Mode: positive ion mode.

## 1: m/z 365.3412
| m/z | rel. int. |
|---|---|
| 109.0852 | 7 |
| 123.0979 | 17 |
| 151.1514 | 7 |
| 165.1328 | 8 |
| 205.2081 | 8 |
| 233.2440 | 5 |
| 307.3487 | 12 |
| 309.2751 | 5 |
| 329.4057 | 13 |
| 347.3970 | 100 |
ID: Composition C24H45O2+; not identified further. This scan alone may not settle the call. Some main peaks are unassigned, so the spectrum may be mixed. Elutes at 27.1 min.

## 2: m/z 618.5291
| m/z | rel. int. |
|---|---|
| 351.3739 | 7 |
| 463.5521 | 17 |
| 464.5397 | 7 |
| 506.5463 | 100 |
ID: Likely inorganic or metal-containing ion. This scan alone may not settle the call. (p = 0.78). Elutes at 27.2 min.

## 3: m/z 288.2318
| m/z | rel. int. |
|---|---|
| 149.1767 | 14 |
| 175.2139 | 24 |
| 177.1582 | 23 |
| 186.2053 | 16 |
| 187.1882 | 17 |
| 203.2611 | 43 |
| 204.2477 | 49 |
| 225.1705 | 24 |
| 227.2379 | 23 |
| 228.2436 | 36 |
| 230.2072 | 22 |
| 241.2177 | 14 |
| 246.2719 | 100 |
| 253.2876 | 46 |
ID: Tentative composition C19H30NO+. This scan alone may not settle the call. Elutes at 27.2 min.

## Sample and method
Species: Homo sapiens
MS platform: LTQ Orbitrap Velos
Study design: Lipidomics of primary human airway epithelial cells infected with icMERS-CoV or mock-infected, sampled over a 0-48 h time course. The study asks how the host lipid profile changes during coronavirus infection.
Run details: method: lipidomics LC-MS/MS positive mode, HSS T3 column, LTQ Orbitrap Velos; material: primary human airway epithelial cells; time: 36 h; treatment: icMERS-CoV infection
Dataset: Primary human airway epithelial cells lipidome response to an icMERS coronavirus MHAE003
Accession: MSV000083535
